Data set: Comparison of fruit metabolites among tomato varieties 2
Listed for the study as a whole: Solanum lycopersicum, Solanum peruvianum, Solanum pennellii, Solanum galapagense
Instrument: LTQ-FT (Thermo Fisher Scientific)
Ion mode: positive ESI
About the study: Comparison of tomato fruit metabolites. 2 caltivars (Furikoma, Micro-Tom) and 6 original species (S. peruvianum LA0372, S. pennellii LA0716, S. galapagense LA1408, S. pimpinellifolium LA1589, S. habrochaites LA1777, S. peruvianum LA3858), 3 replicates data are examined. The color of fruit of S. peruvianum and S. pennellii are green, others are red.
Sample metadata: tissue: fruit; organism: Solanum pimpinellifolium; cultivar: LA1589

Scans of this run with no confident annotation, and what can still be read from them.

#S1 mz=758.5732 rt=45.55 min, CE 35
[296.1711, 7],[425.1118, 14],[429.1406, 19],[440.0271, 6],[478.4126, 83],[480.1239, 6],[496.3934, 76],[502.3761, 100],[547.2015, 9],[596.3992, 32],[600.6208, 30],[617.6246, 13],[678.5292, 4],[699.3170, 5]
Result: Best ion formula, uncertain: C42H81NO8P+. A better scan would help confirm this.

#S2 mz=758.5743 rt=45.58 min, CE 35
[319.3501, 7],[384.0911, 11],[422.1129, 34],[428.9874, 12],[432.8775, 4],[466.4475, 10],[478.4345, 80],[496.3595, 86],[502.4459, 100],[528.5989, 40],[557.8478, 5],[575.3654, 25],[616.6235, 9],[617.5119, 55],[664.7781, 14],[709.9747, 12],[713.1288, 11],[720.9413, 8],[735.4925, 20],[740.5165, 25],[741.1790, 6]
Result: Best ion formula, uncertain: C42H81NO8P+. A better scan would help confirm this.

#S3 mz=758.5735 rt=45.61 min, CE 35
[321.3560, 4],[327.1426, 15],[348.6765, 12],[408.7903, 7],[422.0914, 10],[478.3575, 42],[479.1796, 8],[489.3531, 44],[496.4143, 73] "C26H59NO5P+",[502.4163, 100],[503.5595, 5] "C36H71+",[505.2239, 22],[520.1420, 5],[532.4119, 4] "C29H59NO5P+",[558.9614, 18],[575.4396, 41],[617.5555, 14] "C40H73O4+ (C2H8NO4P lost)",[627.0995, 9],[639.3978, 8],[660.4458, 4],[668.2910, 8],[684.0020, 13],[694.7800, 5],[712.6796, 21],[714.4623, 9],[721.9578, 8],[738.4559, 13],[740.4785, 29]
Result: Best ion formula, uncertain: C42H81NO8P+.

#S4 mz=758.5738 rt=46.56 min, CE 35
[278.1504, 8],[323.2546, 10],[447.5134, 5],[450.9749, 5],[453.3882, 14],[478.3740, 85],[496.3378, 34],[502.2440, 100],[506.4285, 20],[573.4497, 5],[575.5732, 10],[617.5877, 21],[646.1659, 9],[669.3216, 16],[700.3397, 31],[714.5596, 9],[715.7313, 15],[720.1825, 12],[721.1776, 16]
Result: Best ion formula, uncertain: C42H81NO8P+. Some main peaks are unassigned, so the spectrum may be mixed.

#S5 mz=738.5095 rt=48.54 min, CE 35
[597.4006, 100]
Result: Best ion formula, uncertain: C41H73NO8P+. A better scan would help confirm this. Some main peaks are unassigned, so the spectrum may be mixed.

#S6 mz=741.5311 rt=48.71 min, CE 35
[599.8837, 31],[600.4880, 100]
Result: Best ion formula, uncertain: C41H75NO8P+. The selected precursor is its M+1 isotope peak. Estimated probability 0.62.

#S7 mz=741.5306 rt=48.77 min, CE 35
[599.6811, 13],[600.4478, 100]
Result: Best ion formula, uncertain: C41H75NO8P+. The selected precursor is its M+1 isotope peak.

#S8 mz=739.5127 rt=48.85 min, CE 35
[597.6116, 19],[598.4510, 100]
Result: Best ion formula, uncertain: C41H73NO8P+. The selected precursor is its M+1 isotope peak. Estimated probability 0.69.

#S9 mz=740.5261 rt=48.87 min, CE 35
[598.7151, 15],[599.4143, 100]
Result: Best ion formula, uncertain: C41H75NO8P+. A better scan would help confirm this. Some main peaks are unassigned, so the spectrum may be mixed.

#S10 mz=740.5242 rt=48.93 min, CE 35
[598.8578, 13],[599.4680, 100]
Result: Best ion formula, uncertain: C41H75NO8P+. A better scan would help confirm this. Estimated probability 0.70.

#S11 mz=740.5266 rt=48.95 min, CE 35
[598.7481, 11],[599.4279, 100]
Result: Best ion formula, uncertain: C41H75NO8P+. A better scan would help confirm this. Estimated probability 0.70.

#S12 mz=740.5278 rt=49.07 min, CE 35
[598.6647, 25],[599.4583, 100] "C38H64O3P+ (C3H11NO5 lost)"
Result: Best ion formula, uncertain: C41H75NO8P+. A better scan would help confirm this. Estimated probability 0.70.

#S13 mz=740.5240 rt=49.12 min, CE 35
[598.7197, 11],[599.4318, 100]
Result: Best ion formula, uncertain: C41H75NO8P+. A better scan would help confirm this. Estimated probability 0.70.

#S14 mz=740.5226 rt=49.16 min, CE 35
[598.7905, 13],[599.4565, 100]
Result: Best ion formula, uncertain: C41H75NO8P+. A better scan would help confirm this. Estimated probability 0.70.

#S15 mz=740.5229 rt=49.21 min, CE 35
[597.5812, 4],[598.7202, 17],[599.4012, 100] "C33H60O7P+ (C8H15NO lost)"
Result: Best ion formula, uncertain: C41H75NO8P+. A better scan would help confirm this. Estimated probability 0.70.

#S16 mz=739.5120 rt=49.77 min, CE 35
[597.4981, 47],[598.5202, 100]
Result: Best ion formula, uncertain: C41H73NO8P+. The selected precursor is its M+1 isotope peak. Estimated probability 0.70.

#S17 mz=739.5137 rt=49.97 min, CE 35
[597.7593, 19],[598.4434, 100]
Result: Best ion formula, uncertain: C41H73NO8P+. The selected precursor is its M+1 isotope peak. Estimated probability 0.68.

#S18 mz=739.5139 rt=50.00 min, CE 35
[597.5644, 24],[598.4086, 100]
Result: Best ion formula, uncertain: C41H73NO8P+. The selected precursor is its M+1 isotope peak.

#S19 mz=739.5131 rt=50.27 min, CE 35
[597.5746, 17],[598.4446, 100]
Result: Best ion formula, uncertain: C41H73NO8P+. The selected precursor is its M+1 isotope peak. Estimated probability 0.68.
